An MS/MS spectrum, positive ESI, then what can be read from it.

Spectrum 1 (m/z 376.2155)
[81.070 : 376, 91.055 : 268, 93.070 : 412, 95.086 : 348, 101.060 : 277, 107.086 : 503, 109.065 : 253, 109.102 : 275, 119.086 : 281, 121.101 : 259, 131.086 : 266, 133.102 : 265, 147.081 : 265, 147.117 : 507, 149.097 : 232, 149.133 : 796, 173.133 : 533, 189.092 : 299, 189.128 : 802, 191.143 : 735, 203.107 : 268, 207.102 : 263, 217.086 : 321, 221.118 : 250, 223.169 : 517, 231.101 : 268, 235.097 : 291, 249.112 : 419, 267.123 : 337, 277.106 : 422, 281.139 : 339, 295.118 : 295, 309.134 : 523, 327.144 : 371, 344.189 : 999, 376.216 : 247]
Ranked ion formulas (unconfirmed): C18H34NO5S+ (64% of fragment height). Neutral losses: CH4O to 344.189. Small ions: 173.133 C13H17+, 149.133 C11H17+, 149.097 C10H13O+, 147.117 C11H15+, 133.102 C10H13+, 131.086 C10H11+, 121.101 C9H13+, 119.086 C9H11+, 109.102 C8H13+, 109.065 C7H9O+, 107.086 C8H11+, 101.060 C5H9O2+, 95.086 C7H11+, 93.070 C7H9+, 91.055 C7H7+, 81.070 C6H9+. Commonly read as 91.055 (benzyl or tropylium), though other structures fit. Observed at 418 s.

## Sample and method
Source given for the study: environmental samples
Mass spectrometer: Q Exactive
Sample: material: reef seawater dissolved organic matter (PPL extract); setting: coral reef, Moorea; extract: solid-phase extraction (PPL)
Project: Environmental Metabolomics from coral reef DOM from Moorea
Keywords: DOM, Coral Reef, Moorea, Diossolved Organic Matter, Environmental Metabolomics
